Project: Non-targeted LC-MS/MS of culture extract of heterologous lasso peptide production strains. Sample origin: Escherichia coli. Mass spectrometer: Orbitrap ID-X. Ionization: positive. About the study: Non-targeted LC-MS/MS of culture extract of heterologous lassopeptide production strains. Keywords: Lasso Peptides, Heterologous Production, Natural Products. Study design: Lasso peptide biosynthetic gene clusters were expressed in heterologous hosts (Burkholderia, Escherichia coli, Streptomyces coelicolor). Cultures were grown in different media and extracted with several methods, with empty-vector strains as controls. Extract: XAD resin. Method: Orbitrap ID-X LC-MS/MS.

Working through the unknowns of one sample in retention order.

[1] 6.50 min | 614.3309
499.2637 ... 2
386.1821 ... 11 C19H24N5O4+
326.2074 ... 29
289.1297 ... 48 C14H17N4O3+
261.1345 ... 100
229.1550 ... 4 C11H21N2O3+
211.1441 ... 45 C11H19N2O2+
194.0559 ... 7 C8H8N3O3+
183.1492 ... 54 C10H19N2O+
133.0858 ... 4
116.0706 ... 18 C5H10NO2+
89.0597 ... 9
87.0440 ... 8 C4H7O2+
86.0963 ... 5 C5H12N+
Call: Best ion formula, uncertain: C30H44N7O7+.

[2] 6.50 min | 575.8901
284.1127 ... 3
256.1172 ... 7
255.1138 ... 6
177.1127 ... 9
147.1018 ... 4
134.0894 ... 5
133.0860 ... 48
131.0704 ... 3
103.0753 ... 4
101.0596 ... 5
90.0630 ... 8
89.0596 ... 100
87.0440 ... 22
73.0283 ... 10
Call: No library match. No formula scored well. Fragments with one fitting formula: 89.0596 C4H9O2+, 87.0440 C4H7O2+, 73.0283 C3H5O2+. Commonly read as 89.0596 (polyethylene glycol unit), though other structures fit.

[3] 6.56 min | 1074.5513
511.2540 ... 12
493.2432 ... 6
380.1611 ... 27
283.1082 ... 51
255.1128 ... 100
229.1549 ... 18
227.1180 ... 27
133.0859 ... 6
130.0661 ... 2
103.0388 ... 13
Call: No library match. No formula scored well. Fragments with one fitting formula: 103.0388 C4H7O3+.

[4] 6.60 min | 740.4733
528.3317 ... 83
423.3081 ... 18
397.2346 ... 30
318.1896 ... 67
310.2208 ... 24 C10H28N7O4+
301.1627 ... 69 C11H21N6O4+
213.1650 ... 23
211.1494 ... 48
185.1693 ... 19
183.1537 ... 100
159.0954 ... 46
133.0889 ... 12
89.0616 ... 27
86.0983 ... 18
Call: Ion C39H62N7O7+, likely [M+H]+ of C39H61N7O7; structure open. Likely class: Polypeptides. A better scan would help confirm this.

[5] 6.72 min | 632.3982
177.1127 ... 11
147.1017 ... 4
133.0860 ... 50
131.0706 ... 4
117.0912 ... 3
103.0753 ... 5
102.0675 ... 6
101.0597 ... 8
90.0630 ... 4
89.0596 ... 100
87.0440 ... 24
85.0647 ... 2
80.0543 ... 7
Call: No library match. No formula scored well. Fragments with one fitting formula: 101.0597 C5H9O2+, 89.0596 C4H9O2+, 87.0440 C4H7O2+. Commonly read as 89.0596 (polyethylene glycol unit), though other structures fit.

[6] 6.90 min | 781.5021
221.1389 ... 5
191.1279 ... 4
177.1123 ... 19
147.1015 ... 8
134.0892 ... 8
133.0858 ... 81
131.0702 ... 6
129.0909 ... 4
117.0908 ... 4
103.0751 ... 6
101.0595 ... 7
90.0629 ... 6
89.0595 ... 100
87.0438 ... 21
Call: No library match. No formula scored well. Fragments with one fitting formula: 147.1015 C7H15O3+, 89.0595 C4H9O2+, 87.0438 C4H7O2+. Commonly read as 89.0595 (polyethylene glycol unit), though other structures fit.

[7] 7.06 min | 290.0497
290.0488 ... 24 C14H12NO4S+ precursor
244.0429 ... 100 C13H10NO2S+ (loss of CH2O2)
227.0165 ... 10 C13H7O2S+ (loss of CH5NO2)
216.0117 ... 31 C11H6NO2S+ (loss of C3H6O2)
211.0627 ... 4
210.0551 ... 12 C13H8NO2+ (loss of CH4O2S)
205.0487 ... 3
199.0215 ... 4 C12H7OS+ (loss of C2H5NO3)
160.0392 ... 17 C9H6NO2+
133.0281 ... 2
132.0443 ... 7 C8H6NO+
Call: Ion C14H12NO4S+, likely [M+H]+ of C14H11NO4S; structure open.

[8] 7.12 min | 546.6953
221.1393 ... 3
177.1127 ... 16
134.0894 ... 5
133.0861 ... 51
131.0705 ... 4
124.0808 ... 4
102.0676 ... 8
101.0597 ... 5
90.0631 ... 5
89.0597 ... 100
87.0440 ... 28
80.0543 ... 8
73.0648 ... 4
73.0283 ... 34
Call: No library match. No formula scored well. Fragments with one fitting formula: 101.0597 C5H9O2+, 89.0597 C4H9O2+, 87.0440 C4H7O2+, 73.0283 C3H5O2+. Commonly read as 89.0597 (polyethylene glycol unit), though other structures fit.
